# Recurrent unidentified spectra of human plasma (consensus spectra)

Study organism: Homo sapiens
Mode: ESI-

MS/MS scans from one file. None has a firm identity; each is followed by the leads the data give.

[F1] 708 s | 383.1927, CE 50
strong (>30%): 59.014 [C2H3O2-] 72.993 [C2HO3-] 101.024 [C4H5O3-]
medium (5-30%): 61.029 [C2H5O2-] 75.009 [C2H3O3-] 89.024 [C3H5O3-] 96.960 99.926 100.933 101.941 105.056 [C4H9O3-] 116.928 118.029 129.055 [C6H9O3-] 135.004 143.951 146.961 148.969 164.849 164.964 180.844 181.991 200.881 221.986 242.071 247.965 250.002 270.065
-> Best ion formula, uncertain: C16H31O10-. Estimated probability 0.57.

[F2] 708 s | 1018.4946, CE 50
strong (>30%): 96.009 [C4H2NO2-] 113.035 [C4H5N2O2-] 127.051 [C5H7N2O2-] 131.082 [C5H11N2O2-] 167.046 [C7H7N2O3-] 173.104 [C6H13N4O2-] 184.072 [C7H10N3O3-] 223.084 [C9H11N4O3-] 241.094 [C9H13N4O4-] 243.182 [C11H23N4O2-]
medium (5-30%): 73.041 [C2H5N2O-] 95.025 [C4H3N2O-] 98.024 [C4H4NO2-] 110.025 [C5H4NO2-] 124.040 [C6H6NO2-] 128.035 [C5H6NO3-] 130.062 [C4H8N3O2-] 137.072 [C7H9N2O-] 141.067 [C6H9N2O2-] 155.082 [C7H11N2O2-] 156.077 [C6H10N3O2-] 166.062 [C7H8N3O2-] 186.161 [C9H20N3O-] 198.088 [C8H12N3O3-] 230.151 [C10H20N3O3-] 285.204 [C12H25N6O2-] 300.204 [C13H26N5O3-] 344.194
-> Ion C43H72N9O19-, likely [M+HCOO]- of C42H71N9O17; structure open. Estimated probability 0.74.
Possible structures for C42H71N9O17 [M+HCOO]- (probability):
- glomosporin, CCCCCCCCCCCCC(C)(O)C1CC(=O)NC(CO)C(=O)NC(C)C(=O)NC(CC(=O)O)C(=O)NC(CC(N)=O)C(=O)NC(CC(N)=O)C(=O)NC(CO)C(=O)NC(C(C)O)C(=O)O1: 38%
- not listed: 62%

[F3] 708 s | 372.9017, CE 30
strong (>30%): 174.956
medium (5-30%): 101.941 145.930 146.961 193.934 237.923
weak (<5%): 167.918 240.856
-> Likely inorganic or metal-containing ion. Estimated probability 0.65.
